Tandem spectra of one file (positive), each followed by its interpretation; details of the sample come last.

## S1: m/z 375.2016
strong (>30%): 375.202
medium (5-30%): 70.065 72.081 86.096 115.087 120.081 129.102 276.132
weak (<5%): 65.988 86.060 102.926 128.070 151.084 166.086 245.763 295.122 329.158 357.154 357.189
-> By mass alone: 129.102 C6H13N2O+, 128.070 C6H10NO2+, 120.081 C8H10N+, 115.087 C5H11N2O+, 86.096 C5H12N+, 86.060 C4H8NO+, 72.081 C4H10N+, 70.065 C4H8N+. Commonly read as 120.081 (phenylalanine immonium), 86.096 (leucine or isoleucine immonium), 70.065 (proline immonium), though other structures fit. Retention time: 1.7 min. Energy setting: 35.

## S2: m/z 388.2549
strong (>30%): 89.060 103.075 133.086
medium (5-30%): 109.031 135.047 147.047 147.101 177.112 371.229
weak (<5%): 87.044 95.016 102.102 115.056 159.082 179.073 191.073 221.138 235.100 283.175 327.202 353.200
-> [M+NH4]+ of C16H34O9, probably Octaethylene glycol, OCCOCCOCCOCCOCCOCCOCCOCCO. Likely class: Organooxygen compounds. (p = 0.87). Retention time: 1.7 min. Energy setting: 35.
Peaks: m/z 87.044 C4H7O2+; m/z 89.060 C4H9O2+ from *CCOCCO; m/z 103.075 C5H11O2+; m/z 147.101 C7H15O3+; m/z 177.112 C8H17O4+ from *CCOCCOCCOCCO; m/z 327.202 C14H31O8+ from *OCCOCCOCCOCCOCCOCCOCCO; m/z 371.229 C16H35O9+ loss of NH3
Structure candidates for C16H34O9 [M+NH4]+, most likely first: 0.87 Octaethylene glycol, OCCOCCOCCOCCOCCOCCOCCOCCO; 0.13 other

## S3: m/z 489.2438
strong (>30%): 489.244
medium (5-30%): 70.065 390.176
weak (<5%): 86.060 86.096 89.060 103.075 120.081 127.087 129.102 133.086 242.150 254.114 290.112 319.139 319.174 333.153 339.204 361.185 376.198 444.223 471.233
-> Precursor loses H2O to 471.233, CH3NO to 444.223. By mass alone: 129.102 C6H13N2O+, 127.087 C6H11N2O+, 120.081 C8H10N+, 103.075 C5H11O2+, 89.060 C4H9O2+, 86.096 C5H12N+, 86.060 C4H8NO+, 70.065 C4H8N+. Commonly read as 89.060 (polyethylene glycol unit), 70.065 (proline immonium), though other structures fit. Retention time: 1.7 min. Energy setting: 35.

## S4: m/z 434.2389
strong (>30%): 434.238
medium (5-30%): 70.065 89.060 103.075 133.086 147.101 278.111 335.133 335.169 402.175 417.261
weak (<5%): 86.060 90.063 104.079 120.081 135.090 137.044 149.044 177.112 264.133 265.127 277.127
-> By mass alone: 147.101 C7H15O3+, 120.081 C8H10N+, 103.075 C5H11O2+, 89.060 C4H9O2+, 86.060 C4H8NO+, 70.065 C4H8N+. Commonly read as 89.060 (polyethylene glycol unit), 70.065 (proline immonium), though other structures fit. The spectrum may be mixed. Retention time: 1.7 min. Energy setting: 35.

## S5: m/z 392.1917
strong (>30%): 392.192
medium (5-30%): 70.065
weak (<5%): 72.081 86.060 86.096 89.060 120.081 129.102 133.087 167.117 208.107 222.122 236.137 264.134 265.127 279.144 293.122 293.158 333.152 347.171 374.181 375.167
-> Precursor loses H2O to 374.181. By mass alone: 120.081 C8H10N+, 89.060 C4H9O2+, 86.096 C5H12N+, 86.060 C4H8NO+, 72.081 C4H10N+, 70.065 C4H8N+. Commonly read as 120.081 (phenylalanine immonium), 89.060 (polyethylene glycol unit), 86.096 (leucine or isoleucine immonium), though other structures fit. Retention time: 1.7 min. Energy setting: 35.

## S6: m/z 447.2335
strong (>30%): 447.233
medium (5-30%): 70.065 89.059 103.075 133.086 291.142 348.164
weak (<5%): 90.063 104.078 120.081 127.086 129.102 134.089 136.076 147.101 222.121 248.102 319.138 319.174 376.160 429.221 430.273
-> Precursor loses H2O to 429.221. By mass alone: 147.101 C7H15O3+, 136.076 C8H10NO+, 127.086 C6H11N2O+, 120.081 C8H10N+, 103.075 C5H11O2+, 89.059 C4H9O2+, 70.065 C4H8N+. Commonly read as 136.076 (tyrosine immonium), 89.059 (polyethylene glycol unit), 70.065 (proline immonium), though other structures fit. Retention time: 1.7 min. Energy setting: 35.

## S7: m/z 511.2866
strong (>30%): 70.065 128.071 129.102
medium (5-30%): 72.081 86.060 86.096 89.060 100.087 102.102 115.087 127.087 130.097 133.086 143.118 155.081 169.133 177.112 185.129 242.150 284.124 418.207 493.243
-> By mass alone: 169.133 C9H17N2O+, 155.081 C7H11N2O2+, 143.118 C7H15N2O+, 130.097 C5H12N3O+, 129.102 C6H13N2O+, 128.071 C6H10NO2+, 127.087 C6H11N2O+, 115.087 C5H11N2O+, 102.102 C4H12N3+, 89.060 C4H9O2+, 86.096 C5H12N+, 86.060 C4H8NO+, 72.081 C4H10N+, 70.065 C4H8N+. Commonly read as 89.060 (polyethylene glycol unit), 86.096 (leucine or isoleucine immonium), 70.065 (proline immonium), though other structures fit. The spectrum may be mixed. Retention time: 1.7 min. Energy setting: 35.

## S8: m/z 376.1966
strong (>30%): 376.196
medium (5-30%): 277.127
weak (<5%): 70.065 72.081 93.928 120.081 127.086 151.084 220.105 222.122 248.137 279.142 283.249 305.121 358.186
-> Precursor loses H2O to 358.186. By mass alone: 120.081 C8H10N+, 72.081 C4H10N+, 70.065 C4H8N+. Commonly read as 120.081 (phenylalanine immonium), 70.065 (proline immonium), though other structures fit. Retention time: 1.7 min. Energy setting: 35.

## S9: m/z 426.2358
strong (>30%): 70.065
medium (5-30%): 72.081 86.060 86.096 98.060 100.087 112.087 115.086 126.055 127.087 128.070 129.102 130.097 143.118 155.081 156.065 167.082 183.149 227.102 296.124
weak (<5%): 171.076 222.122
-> By mass alone: 167.082 C8H11N2O2+, 156.065 C7H10NO3+, 155.081 C7H11N2O2+, 143.118 C7H15N2O+, 130.097 C5H12N3O+, 129.102 C6H13N2O+, 128.070 C6H10NO2+, 127.087 C6H11N2O+, 126.055 C6H8NO2+, 115.086 C5H11N2O+, 100.087 C4H10N3+, 98.060 C5H8NO+, 86.096 C5H12N+, 86.060 C4H8NO+, 72.081 C4H10N+, 70.065 C4H8N+. Commonly read as 70.065 (proline immonium), though other structures fit. The spectrum may be mixed. Retention time: 1.7 min. Energy setting: 35.

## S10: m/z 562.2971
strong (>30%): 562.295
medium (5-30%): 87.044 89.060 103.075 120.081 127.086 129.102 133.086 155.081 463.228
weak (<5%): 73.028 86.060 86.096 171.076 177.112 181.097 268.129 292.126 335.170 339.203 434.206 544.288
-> By mass alone: 171.076 C7H11N2O3+, 155.081 C7H11N2O2+, 129.102 C6H13N2O+, 127.086 C6H11N2O+, 120.081 C8H10N+, 103.075 C5H11O2+, 89.060 C4H9O2+, 87.044 C4H7O2+, 86.096 C5H12N+, 86.060 C4H8NO+, 73.028 C3H5O2+. Commonly read as 120.081 (phenylalanine immonium), 89.060 (polyethylene glycol unit), 86.096 (leucine or isoleucine immonium), though other structures fit. The spectrum may be mixed. Retention time: 1.7 min. Energy setting: 35.

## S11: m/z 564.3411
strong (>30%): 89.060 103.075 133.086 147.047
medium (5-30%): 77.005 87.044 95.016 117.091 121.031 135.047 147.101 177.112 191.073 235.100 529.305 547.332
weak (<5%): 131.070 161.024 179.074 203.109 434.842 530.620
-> By mass alone: 147.101 C7H15O3+, 117.091 C6H13O2+, 103.075 C5H11O2+, 89.060 C4H9O2+, 87.044 C4H7O2+. Commonly read as 89.060 (polyethylene glycol unit), though other structures fit. Retention time: 1.7 min. Energy setting: 35.

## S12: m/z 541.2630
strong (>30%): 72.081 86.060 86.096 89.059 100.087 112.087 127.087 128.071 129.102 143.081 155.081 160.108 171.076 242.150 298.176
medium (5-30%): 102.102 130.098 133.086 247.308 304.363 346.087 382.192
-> By mass alone: 171.076 C7H11N2O3+, 160.108 C6H14N3O2+, 155.081 C7H11N2O2+, 143.081 C6H11N2O2+, 128.071 C6H10NO2+, 127.087 C6H11N2O+, 112.087 C5H10N3+, 102.102 C4H12N3+, 100.087 C4H10N3+, 89.059 C4H9O2+, 86.096 C5H12N+, 86.060 C4H8NO+, 72.081 C4H10N+. Commonly read as 89.059 (polyethylene glycol unit), 86.096 (leucine or isoleucine immonium), though other structures fit. Retention time: 1.7 min. Energy setting: 35.

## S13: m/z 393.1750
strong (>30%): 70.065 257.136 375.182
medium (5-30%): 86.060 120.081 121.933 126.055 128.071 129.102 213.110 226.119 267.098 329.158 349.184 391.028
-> Tentative composition C18H25N4O6+. A better scan would help confirm this. (p = 0.76) The spectrum may be mixed. Retention time: 1.7 min. Energy setting: 35.
Peaks: m/z 70.065 C4H8N+; m/z 86.060 C4H8NO+; m/z 120.081 C8H10N+; m/z 126.055 C6H8NO2+; m/z 128.071 C6H10NO2+; m/z 129.102 C6H13N2O+; m/z 213.110 C9H15N3O3+•; m/z 257.136 C11H19N3O4+•; m/z 267.098 C12H15N2O5+; m/z 329.158 C14H23N3O6+•

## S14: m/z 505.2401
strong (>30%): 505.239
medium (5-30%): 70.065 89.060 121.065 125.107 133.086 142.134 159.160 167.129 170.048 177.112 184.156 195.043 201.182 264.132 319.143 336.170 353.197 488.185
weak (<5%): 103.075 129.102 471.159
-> By mass alone: 159.160 C7H19N4+, 129.102 C6H13N2O+, 125.107 C7H13N2+, 121.065 C8H9O+, 103.075 C5H11O2+, 89.060 C4H9O2+, 70.065 C4H8N+. Commonly read as 89.060 (polyethylene glycol unit), 70.065 (proline immonium), though other structures fit. The spectrum may be mixed. Retention time: 1.7 min. Energy setting: 35.

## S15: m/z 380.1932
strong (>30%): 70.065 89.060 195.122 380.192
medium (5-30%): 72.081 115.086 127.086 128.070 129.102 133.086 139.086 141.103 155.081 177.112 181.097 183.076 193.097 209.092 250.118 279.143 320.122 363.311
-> By mass alone: 155.081 C7H11N2O2+, 141.103 C7H13N2O+, 139.086 C7H11N2O+, 129.102 C6H13N2O+, 128.070 C6H10NO2+, 127.086 C6H11N2O+, 115.086 C5H11N2O+, 89.060 C4H9O2+, 72.081 C4H10N+, 70.065 C4H8N+. Commonly read as 89.060 (polyethylene glycol unit), 70.065 (proline immonium), though other structures fit. Retention time: 1.7 min. Energy setting: 35.

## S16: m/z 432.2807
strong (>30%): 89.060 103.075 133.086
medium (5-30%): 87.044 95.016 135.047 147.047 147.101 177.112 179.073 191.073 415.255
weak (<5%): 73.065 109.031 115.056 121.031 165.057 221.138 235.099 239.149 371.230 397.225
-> [M+NH4]+ of C18H38O10; best candidate, uncertain: Nonaethylene glycol, OCCOCCOCCOCCOCCOCCOCCOCCOCCO. (p = 0.60). Retention time: 1.7 min. Energy setting: 35.
Peaks: m/z 87.044 C4H7O2+; m/z 89.060 C4H9O2+; m/z 103.075 C5H11O2+; m/z 147.101 C7H15O3+; m/z 177.112 C8H17O4+; m/z 415.255 C18H39O10+ loss of NH3
Structure candidates for C18H38O10 [M+NH4]+, most likely first: 0.60 Nonaethylene glycol, OCCOCCOCCOCCOCCOCCOCCOCCOCCO; 0.06 COCCOCCOCCOCCOCCOCCOCCOCCOCO; 0.34 other

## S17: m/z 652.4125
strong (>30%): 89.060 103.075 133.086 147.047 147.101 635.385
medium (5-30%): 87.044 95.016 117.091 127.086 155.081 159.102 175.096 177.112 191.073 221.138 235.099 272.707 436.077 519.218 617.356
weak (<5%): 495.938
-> [M+NH4]+ of C28H58O15; best candidate, uncertain: HO-PEG14-OH, OCCOCCOCCOCCOCCOCCOCCOCCOCCOCCOCCOCCOCCOCCO. (p = 0.56). Retention time: 1.7 min. Energy setting: 35.
Peaks: m/z 87.044 C4H7O2+; m/z 89.060 C4H9O2+; m/z 103.075 C5H11O2+; m/z 117.091 C6H13O2+; m/z 147.101 C7H15O3+; m/z 159.102 C8H15O3+; m/z 175.096 C8H15O4+; m/z 177.112 C8H17O4+; m/z 191.073 C14H9N+•; m/z 221.138 C10H21O5+; m/z 235.099 C16H13NO+•; m/z 635.385 C28H59O15+ loss of NH3
Structure candidates for C28H58O15 [M+NH4]+, most likely first: 0.56 HO-PEG14-OH, OCCOCCOCCOCCOCCOCCOCCOCCOCCOCCOCCOCCOCCOCCO; 0.44 other

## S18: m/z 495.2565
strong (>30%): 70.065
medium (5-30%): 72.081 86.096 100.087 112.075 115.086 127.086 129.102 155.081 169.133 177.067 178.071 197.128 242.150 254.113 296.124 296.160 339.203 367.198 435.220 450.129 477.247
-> By mass alone: 169.133 C9H17N2O+, 155.081 C7H11N2O2+, 129.102 C6H13N2O+, 127.086 C6H11N2O+, 115.086 C5H11N2O+, 100.087 C4H10N3+, 86.096 C5H12N+, 72.081 C4H10N+, 70.065 C4H8N+. Commonly read as 86.096 (leucine or isoleucine immonium), 70.065 (proline immonium), though other structures fit. The spectrum may be mixed. Retention time: 1.7 min. Energy setting: 35.

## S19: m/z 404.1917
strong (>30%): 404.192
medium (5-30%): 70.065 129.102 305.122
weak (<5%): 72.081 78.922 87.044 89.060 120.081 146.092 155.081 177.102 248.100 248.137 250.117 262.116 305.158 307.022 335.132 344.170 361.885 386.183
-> By mass alone: 129.102 C6H13N2O+, 120.081 C8H10N+, 89.060 C4H9O2+, 87.044 C4H7O2+, 72.081 C4H10N+, 70.065 C4H8N+. Commonly read as 120.081 (phenylalanine immonium), 89.060 (polyethylene glycol unit), 70.065 (proline immonium), though other structures fit. The spectrum may be mixed. Retention time: 1.7 min. Energy setting: 35.

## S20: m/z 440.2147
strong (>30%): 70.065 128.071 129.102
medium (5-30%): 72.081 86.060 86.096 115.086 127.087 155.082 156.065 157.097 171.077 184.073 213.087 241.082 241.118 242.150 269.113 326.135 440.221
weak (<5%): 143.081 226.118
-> By mass alone: 157.097 C7H13N2O2+, 156.065 C7H10NO3+, 155.082 C7H11N2O2+, 129.102 C6H13N2O+, 128.071 C6H10NO2+, 127.087 C6H11N2O+, 115.086 C5H11N2O+, 86.096 C5H12N+, 86.060 C4H8NO+, 72.081 C4H10N+, 70.065 C4H8N+. Commonly read as 70.065 (proline immonium), though other structures fit. Candidate ion formulas, none certain: C19H30N5O7+, score 0.31. Retention time: 1.7 min. Energy setting: 35.

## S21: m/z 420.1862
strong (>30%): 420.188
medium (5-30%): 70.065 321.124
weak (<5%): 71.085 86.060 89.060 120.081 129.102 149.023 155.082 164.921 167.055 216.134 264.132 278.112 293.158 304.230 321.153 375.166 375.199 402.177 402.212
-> Precursor loses H2O to 402.177, CH3NO to 375.166. By mass alone: 129.102 C6H13N2O+, 120.081 C8H10N+, 89.060 C4H9O2+, 86.060 C4H8NO+, 71.085 C5H11+, 70.065 C4H8N+. Commonly read as 120.081 (phenylalanine immonium), 89.060 (polyethylene glycol unit), 70.065 (proline immonium), though other structures fit. Retention time: 1.7 min. Energy setting: 35.

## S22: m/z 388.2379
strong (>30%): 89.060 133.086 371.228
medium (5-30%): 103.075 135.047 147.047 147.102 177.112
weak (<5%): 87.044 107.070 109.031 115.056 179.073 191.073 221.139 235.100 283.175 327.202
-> By mass alone: 147.102 C7H15O3+, 103.075 C5H11O2+, 89.060 C4H9O2+. Commonly read as 89.060 (polyethylene glycol unit), though other structures fit. The spectrum may be mixed. Retention time: 1.7 min. Energy setting: 35.

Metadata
Organism or sample type: Homo sapiens
Mass spectrometer: Obitrap ID-X Tribrid
Sample: time: 2-10 days (fresh, pre-placement); method: reversed-phase C18, positive ESI, lipidomics; decomposition stage: Fresh; material: tibial bone; clinical group: deceased body donor
Title: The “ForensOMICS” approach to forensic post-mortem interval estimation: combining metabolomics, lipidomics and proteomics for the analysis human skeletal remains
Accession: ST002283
